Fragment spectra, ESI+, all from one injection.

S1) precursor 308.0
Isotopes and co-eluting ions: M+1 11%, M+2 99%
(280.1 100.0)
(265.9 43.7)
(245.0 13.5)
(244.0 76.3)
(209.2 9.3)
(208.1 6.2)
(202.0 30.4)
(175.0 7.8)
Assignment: Reads as inorganic or metal-containing ion. This scan alone may not settle the call. Confidence 0.78. It comes off at 78 s. Collision energy 35.

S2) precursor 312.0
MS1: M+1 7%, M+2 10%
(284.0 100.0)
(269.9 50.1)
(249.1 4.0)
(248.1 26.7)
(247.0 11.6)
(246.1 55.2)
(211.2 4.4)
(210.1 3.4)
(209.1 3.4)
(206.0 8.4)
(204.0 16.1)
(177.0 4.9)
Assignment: Reads as inorganic or metal-containing ion. This scan alone may not settle the call. Confidence 0.78. It comes off at 76 s. Collision energy 35.

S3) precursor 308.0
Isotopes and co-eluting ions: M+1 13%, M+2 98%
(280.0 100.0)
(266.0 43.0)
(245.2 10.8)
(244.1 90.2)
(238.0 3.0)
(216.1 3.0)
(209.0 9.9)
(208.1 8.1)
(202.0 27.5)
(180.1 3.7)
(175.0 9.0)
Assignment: Reads as inorganic or metal-containing ion. This scan alone may not settle the call. Confidence 0.78. It comes off at 75 s. Collision energy 35.

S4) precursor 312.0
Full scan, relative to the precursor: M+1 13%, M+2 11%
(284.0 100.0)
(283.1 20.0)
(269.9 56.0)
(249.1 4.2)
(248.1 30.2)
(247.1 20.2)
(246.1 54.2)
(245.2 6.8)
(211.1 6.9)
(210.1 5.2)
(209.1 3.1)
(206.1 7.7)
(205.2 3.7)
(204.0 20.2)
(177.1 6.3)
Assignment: Reads as inorganic or metal-containing ion. This scan alone may not settle the call. Confidence 0.78. It comes off at 77 s. Collision energy 35.

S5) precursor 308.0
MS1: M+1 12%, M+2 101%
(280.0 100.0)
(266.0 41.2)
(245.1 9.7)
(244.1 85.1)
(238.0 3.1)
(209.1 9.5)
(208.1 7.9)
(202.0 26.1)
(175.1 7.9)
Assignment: Reads as inorganic or metal-containing ion. This scan alone may not settle the call. Confidence 0.78. It comes off at 74 s. Collision energy 35.

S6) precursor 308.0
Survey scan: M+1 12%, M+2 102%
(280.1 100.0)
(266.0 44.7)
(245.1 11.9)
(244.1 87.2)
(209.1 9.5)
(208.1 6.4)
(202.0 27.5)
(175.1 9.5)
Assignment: Reads as inorganic or metal-containing ion. This scan alone may not settle the call. Confidence 0.78. It comes off at 77 s. Collision energy 35.

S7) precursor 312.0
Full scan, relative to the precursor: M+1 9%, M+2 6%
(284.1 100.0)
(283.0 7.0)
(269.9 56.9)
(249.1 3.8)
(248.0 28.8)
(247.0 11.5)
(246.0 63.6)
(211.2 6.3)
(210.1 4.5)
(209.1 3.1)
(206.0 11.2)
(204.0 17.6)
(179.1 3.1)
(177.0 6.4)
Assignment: Reads as inorganic or metal-containing ion. This scan alone may not settle the call. Confidence 0.78. It comes off at 74 s. Collision energy 35.

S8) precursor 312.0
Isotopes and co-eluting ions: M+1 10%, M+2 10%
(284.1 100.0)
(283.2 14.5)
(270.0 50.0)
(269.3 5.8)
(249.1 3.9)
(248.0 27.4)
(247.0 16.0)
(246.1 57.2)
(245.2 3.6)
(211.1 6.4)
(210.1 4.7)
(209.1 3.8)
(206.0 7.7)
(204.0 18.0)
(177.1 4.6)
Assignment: Reads as inorganic or metal-containing ion. This scan alone may not settle the call. Confidence 0.78. It comes off at 79 s. Collision energy 35.

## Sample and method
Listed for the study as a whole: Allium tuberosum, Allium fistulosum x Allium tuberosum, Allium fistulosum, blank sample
MS platform: LTQ-FT (Thermo Fisher Scientific)
This injection: cultivar: Nissatonegi; organism: Allium fistulosum; tissue: leaf
Data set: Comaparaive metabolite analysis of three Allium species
